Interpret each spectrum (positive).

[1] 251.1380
251.1387 5 C13H19N2O3+ (precursor)
234.1130 4 C13H16NO3+
164.0417 15
163.0385 100 C9H7O3+ caffeoyl acylium
145.0276 15
137.0624 4
136.0625 19
135.0446 16 C8H7O2+
117.0339 6 C8H5O+
Interpretation: [M+H]+ of C13H18N2O3, probably Caffeoyl putrescin, NCCCCNC(=O)C=Cc1ccc(O)c(O)c1. Confidence 0.86. It comes off at 32 s.
Possible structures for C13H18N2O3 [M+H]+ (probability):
Caffeoyl putrescin, NCCCCNC(=O)C=Cc1ccc(O)c(O)c1, p=0.86
something else, p=0.14

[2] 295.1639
278.1395 3
209.0711 2
208.0683 19
207.0640 100 C11H11O4+
179.0719 3
177.0448 2
176.0420 10
175.0383 69
157.0442 3
148.0488 2
147.0439 23 C9H7O2+ coumaroyl acylium
120.0520 2
119.0493 9 C8H7O+
105.0342 2
Interpretation: [M+H]+ of C15H22N2O4, probably Sinapoylputrescine, COc1cc(C=CC(=O)NCCCCN)cc(OC)c1O. Confidence 0.77. It comes off at 127 s.
Possible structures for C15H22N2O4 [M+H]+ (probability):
Sinapoylputrescine, COc1cc(C=CC(=O)NCCCCN)cc(OC)c1O, p=0.77
something else, p=0.23

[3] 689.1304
689.1320 13 C29H30NaO18+ (precursor)
661.1082 8
645.1414 7 C28H30NaO16+
619.0981 7
604.1311 6
603.1331 12
511.0515 6
403.0287 7
385.0701 8
379.0311 10
375.0540 7
361.0226 10
359.0954 7
343.0091 6
324.9957 7
317.0822 9
310.0358 15
309.0350 44
289.0581 6
288.0563 13
287.0520 100
261.0256 6 C9H9O9+
Interpretation: [M+Na]+ of C29H30O18; a weak lead is Luteolin 7-O-(2-apiosyl-6-malonyl)-glucoside, O=C(O)CC(=O)OCC1OC(Oc2cc(O)c3c(=O)cc(-c4ccc(O)c(O)c4)oc3c2)C(OC2OCC(O)(CO)C2O)C(O)C1O or something close to it. Confidence 0.52. It comes off at 186 s.
Possible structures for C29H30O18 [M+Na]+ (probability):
Luteolin 7-O-(2-apiosyl-6-malonyl)-glucoside, O=C(O)CC(=O)OCC1OC(Oc2cc(O)c3c(=O)cc(-c4ccc(O)c(O)c4)oc3c2)C(OC2OCC(O)(CO)C2O)C(O)C1O, p=0.21
something else, p=0.79

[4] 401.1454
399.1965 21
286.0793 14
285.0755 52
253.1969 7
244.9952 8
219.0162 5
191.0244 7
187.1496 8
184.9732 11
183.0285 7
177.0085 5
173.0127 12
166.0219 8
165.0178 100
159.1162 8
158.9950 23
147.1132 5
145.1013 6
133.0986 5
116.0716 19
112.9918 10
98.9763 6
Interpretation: Fragments with one fitting formula: 159.1162 C12H15+, 145.1013 C11H13+, 116.0716 C5H10NO2+. It comes off at 198 s.

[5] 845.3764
845.3749 47 C38H62NaO19+ (precursor)
668.3130 4
667.3031 4
666.3082 4
527.1560 10
525.1408 7
506.2754 3
505.2755 9
503.2632 10
445.1134 3
431.1742 7
367.1087 3
366.1053 8
365.1037 60
364.0912 19
363.0890 100
321.0477 10
305.0724 4 C8H17O12+
279.0353 12 C9H11O10+
261.0242 4
205.1960 3
105.0715 3
Interpretation: Tentative composition C38H62NaO19+. Confidence 0.66. It comes off at 212 s.

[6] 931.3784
931.3782 44 C41H64NaO22+ (precursor)
888.3873 8
887.3815 20 C40H64NaO20+
521.2733 21
503.2621 10
467.0673 9
452.1075 15
451.1038 100
449.0889 35
433.0983 12
408.1182 15
407.1146 65
406.1020 16
405.0988 75
389.1045 12
365.1067 13
363.0896 12
321.0455 8 C11H13O11+
279.0395 11
268.0805 14
261.0275 9
177.0532 11
Interpretation: Tentative composition C41H64NaO22+. Confidence 0.69. It comes off at 218 s.

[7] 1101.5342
325.1124 12 C12H21O10+
309.1176 43 C12H21O9+
273.0955 23 C12H17O7+
271.2410 42 C20H31+
255.0849 19 C12H15O6+
215.1785 24 C16H23+
201.1617 11 C15H21+
175.1475 14 C13H19+
163.1481 15 C12H19+
163.0593 37 C6H11O5+
161.1312 12 C12H17+
149.1321 13 C11H17+
147.1164 13 C11H15+
147.0650 100 C6H11O4+
145.0498 67 C6H9O4+
135.1169 13 C10H15+
129.0546 99 C6H9O3+
127.0400 14 C6H7O3+
121.1018 13 C9H13+
119.0864 13 C9H11+
111.0445 15 C6H7O2+
109.1016 12 C8H13+
Interpretation: [M+H]+ of C50H84O26; a weak lead is C=CC(C)(CCC=C(C)CCC=C(C)CCC=C(C)COC1OC(COC2OC(C)C(O)C(O)C2O)C(O)C(O)C1OC1OC(CO)C(O)C(O)C1O)OC1OC(CO)C(OC2OC(CO)C(O)C(O)C2O)C(O)C1O or something close to it. Confidence 0.53. It comes off at 219 s.
Possible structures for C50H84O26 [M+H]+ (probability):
C=CC(C)(CCC=C(C)CCC=C(C)CCC=C(C)COC1OC(COC2OC(C)C(O)C(O)C2O)C(O)C(O)C1OC1OC(CO)C(O)C(O)C1O)OC1OC(CO)C(O)C(O)C1OC1OC(CO)C(O)C(O)C1O, p=0.20
Capsianoside III, C=CC(C)(CCC=C(C)CCC=C(C)CCC=C(C)COC1OC(CO)C(O)C(O)C1OC1OC(COC2OC(C)C(O)C(O)C2O)C(O)C(O)C1O)OC1OC(CO)C(O)C(O)C1OC1OC(CO)C(O)C(O)C1O, p=0.17
C=CC(C)(CCC=C(C)CCC=C(C)CCC=C(C)COC1OC(COC2OC(C)C(O)C(O)C2O)C(O)C(O)C1OC1OC(CO)C(O)C(O)C1O)OC1OC(CO)C(OC2OC(CO)C(O)C(O)C2O)C(O)C1O, p=0.05
C=CC(C)(CCC=C(C)CCC=C(C)C(O)CC=C(C)COC1OC(COC2OC(C)C(O)C(O)C2O)C(OC2OC(C)C(O)C(O)C2O)C(O)C1O)OC1OC(CO)C(O)C(O)C1OC1OC(CO)C(O)C(O)C1O, p=0.04
something else, p=0.54

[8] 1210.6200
1210.6240 12 C57H96NO26+ (precursor)
614.2603 3
470.2105 5
469.2069 20
468.2065 100 C19H34NO12+
467.1947 6
466.1897 18 C19H32NO12+
451.1982 5
450.1955 24 C19H32NO11+
307.1547 4
306.1528 13 C13H24NO7+
304.1380 4
271.2382 4
246.1326 6 C11H20NO5+
173.1311 3
147.1173 3
145.0990 3
144.1019 23 C7H14NO2+
135.1146 4
129.0551 10 C6H9O3+
121.1021 3
107.0860 6 C8H11+
Interpretation: Tentative composition C57H96NO26+. Confidence 0.54. It comes off at 221 s.

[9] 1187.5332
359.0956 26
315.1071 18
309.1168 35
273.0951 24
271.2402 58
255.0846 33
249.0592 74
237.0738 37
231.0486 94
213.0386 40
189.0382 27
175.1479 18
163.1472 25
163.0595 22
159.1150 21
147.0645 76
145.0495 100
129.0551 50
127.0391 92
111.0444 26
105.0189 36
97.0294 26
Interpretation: Fragments with one fitting formula: 97.0294 C5H5O2+. It comes off at 224 s.

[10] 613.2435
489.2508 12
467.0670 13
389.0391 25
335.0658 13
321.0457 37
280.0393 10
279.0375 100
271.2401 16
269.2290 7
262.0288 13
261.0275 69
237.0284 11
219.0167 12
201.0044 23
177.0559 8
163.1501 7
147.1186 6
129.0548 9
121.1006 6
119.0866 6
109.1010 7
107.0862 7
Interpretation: Fragments with one fitting formula: 121.1006 C9H13+, 119.0866 C9H11+, 109.1010 C8H13+, 107.0862 C8H11+. It comes off at 224 s.

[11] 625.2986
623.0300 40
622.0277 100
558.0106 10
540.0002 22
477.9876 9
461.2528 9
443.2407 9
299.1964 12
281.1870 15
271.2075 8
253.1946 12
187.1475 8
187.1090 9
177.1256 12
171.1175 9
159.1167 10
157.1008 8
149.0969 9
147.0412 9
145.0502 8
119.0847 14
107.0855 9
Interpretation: Tentative composition C29H42N6NaO8+. This spectrum alone may not be enough to confirm it. Much of the strong signal is not assigned to this ion. It comes off at 224 s.

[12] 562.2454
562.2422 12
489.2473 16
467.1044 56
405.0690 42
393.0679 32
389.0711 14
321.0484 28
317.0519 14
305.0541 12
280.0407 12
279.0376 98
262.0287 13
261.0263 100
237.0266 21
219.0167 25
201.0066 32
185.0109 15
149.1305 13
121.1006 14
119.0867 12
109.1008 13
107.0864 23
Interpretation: Fragments with one fitting formula: 121.1006 C9H13+, 109.1008 C8H13+, 107.0864 C8H11+. It comes off at 228 s.

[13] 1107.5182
1107.5176 52 C50H84NaO25+ (precursor)
768.4175 15
767.4169 36
766.4041 14
765.4003 41
635.3136 7 C26H51O17+
563.2499 5
562.7448 11
562.2452 15
489.2538 8
467.1054 16
405.0687 13
393.0696 6
365.1042 35
364.0915 16
363.0881 100
279.0381 18
271.2397 6
261.0265 13
159.1168 6 C12H15+
147.0661 5 C6H11O4+
135.1165 7 C10H15+
Interpretation: [M+Na]+ of C50H84O25; a weak lead is Capsianoside ii, C=CC(C)(CCC=C(C)CCC=C(C)CCC=C(C)COC1OC(C)C(O)C(OC2OC(COC3OC(C)C(O)C(O)C3O)C(O)C(O)C2O)C1O)OC1OC(CO)C(O)C(O)C1OC1OC(CO)C(O)C(O)C1O or something close to it. Confidence 0.56. It comes off at 229 s.
Possible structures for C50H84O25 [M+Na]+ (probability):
Capsianoside ii, C=CC(C)(CCC=C(C)CCC=C(C)CCC=C(C)COC1OC(C)C(O)C(OC2OC(COC3OC(C)C(O)C(O)C3O)C(O)C(O)C2O)C1O)OC1OC(CO)C(O)C(O)C1OC1OC(CO)C(O)C(O)C1O, p=0.56
C=CC(C)(CCC=C(C)CCC=C(C)CCC=C(C)COC1OC(COC2OC(C)C(O)C(O)C2O)C(OC2OC(C)C(O)C(O)C2O)C(O)C1O)OC1OC(CO)C(OC2OC(CO)C(O)C(O)C2O)C(O)C1O, p=0.05
C=CC(C)(CCC=C(C)CCC=C(C)CCC=C(C)COC1OC(COC2OC(C)C(O)C(O)C2O)C(OC2OC(C)C(O)C(O)C2O)C(O)C1O)OC1OC(CO)C(O)C(O)C1OC1OC(CO)C(O)C(O)C1O, p=0.05
something else, p=0.34

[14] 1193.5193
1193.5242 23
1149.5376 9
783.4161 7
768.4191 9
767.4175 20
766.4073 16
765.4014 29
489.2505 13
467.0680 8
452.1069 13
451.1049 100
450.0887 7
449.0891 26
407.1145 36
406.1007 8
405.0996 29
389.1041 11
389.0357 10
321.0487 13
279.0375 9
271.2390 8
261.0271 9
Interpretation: C53H86NaO28+; most likely C53H86O28 as [M+Na]+. No structure assigned. This ion alone may not settle the call. Confidence 0.77. It comes off at 233 s.

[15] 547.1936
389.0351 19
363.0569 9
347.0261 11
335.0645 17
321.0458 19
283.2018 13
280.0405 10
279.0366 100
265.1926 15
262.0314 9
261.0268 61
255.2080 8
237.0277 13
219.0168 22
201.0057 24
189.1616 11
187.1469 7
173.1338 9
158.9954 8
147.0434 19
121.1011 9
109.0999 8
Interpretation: Fragments with one fitting formula: 121.1011 C9H13+. It comes off at 239 s.

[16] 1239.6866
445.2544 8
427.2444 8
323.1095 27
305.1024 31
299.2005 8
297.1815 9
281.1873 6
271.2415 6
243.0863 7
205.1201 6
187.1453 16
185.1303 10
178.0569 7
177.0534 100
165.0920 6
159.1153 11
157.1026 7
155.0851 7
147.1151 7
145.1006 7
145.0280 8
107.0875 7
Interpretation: Fragments with one fitting formula: 155.0851 C12H11+, 145.1006 C11H13+. It comes off at 245 s.

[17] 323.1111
178.0577 10
177.0541 100 C10H9O3+
149.0618 10
146.0314 11
145.0284 62 C9H5O2+
127.0398 6 C6H7O3+
117.0335 15 C8H5O+
115.0430 5
Interpretation: [M+H-H2O]+ of C16H20O8; a weak lead is COc1cc(C=CC(=O)OC2C(C)OC(O)C(O)C2O)ccc1O or something close to it. Class: Cinnamic acids and derivatives. This scan alone may not settle the call. Confidence 0.51. It comes off at 253 s.
Possible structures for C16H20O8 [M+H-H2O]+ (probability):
COc1cc(C=CC(=O)OC2C(C)OC(O)C(O)C2O)ccc1O, p=0.33
COc1cc(C=CC(=O)OC2C(O)C(C)OC(O)C2O)ccc1O, p=0.05
COc1cc(C=CC(=O)OC2C(O)OC(C)C(O)C2O)ccc1O, p=0.05
something else, p=0.57

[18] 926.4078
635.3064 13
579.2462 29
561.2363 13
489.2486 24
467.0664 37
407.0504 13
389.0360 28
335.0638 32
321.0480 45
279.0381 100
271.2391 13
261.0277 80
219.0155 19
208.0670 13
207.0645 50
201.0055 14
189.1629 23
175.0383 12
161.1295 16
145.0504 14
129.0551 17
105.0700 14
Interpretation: Fragments with one fitting formula: 105.0700 C8H9+. It comes off at 255 s.

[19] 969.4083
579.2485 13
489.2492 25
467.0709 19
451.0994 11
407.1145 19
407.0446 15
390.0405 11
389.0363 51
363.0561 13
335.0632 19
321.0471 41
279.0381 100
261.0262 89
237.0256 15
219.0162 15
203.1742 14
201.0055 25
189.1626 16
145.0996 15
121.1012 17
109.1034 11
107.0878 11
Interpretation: Fragments with one fitting formula: 121.1012 C9H13+. It comes off at 258 s.

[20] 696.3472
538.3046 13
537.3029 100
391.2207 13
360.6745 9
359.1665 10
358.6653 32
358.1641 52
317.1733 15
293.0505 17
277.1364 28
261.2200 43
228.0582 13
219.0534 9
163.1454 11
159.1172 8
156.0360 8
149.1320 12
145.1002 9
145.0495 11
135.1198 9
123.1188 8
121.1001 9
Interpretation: Fragments with one fitting formula: 159.1172 C12H15+, 149.1320 C11H17+. It comes off at 312 s.

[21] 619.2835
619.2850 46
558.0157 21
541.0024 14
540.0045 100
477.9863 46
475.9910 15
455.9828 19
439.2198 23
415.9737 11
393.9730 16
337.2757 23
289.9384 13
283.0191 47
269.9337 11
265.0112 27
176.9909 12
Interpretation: Tentative composition C27H49NaO12P+. This scan alone may not settle the call. Much of the strong signal is not assigned to this ion. It comes off at 324 s.

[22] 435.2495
338.2766 21
337.2722 100 C21H37O3+
264.2413 5
263.2347 11 C18H31O+
245.2232 5
173.0197 10 C3H10O6P+
163.1489 9 C12H19+
155.0104 15 C3H8O5P+
149.1322 8 C11H17+
147.1163 6 C11H15+
123.1142 5
121.1045 6
109.1001 6 C8H13+
98.9868 7
Interpretation: Tentatively the lipid LPA 18:2 (C21H39O7P, [M+H]+). Confidence 0.57. It comes off at 355 s.

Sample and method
Organism or sample type: Capsicum annuum
MS platform: maXis
Sample metadata: material: fruit; method: maXis QTOF, C18, positive mode
Title: 3D Nightshade MaXis
Tags: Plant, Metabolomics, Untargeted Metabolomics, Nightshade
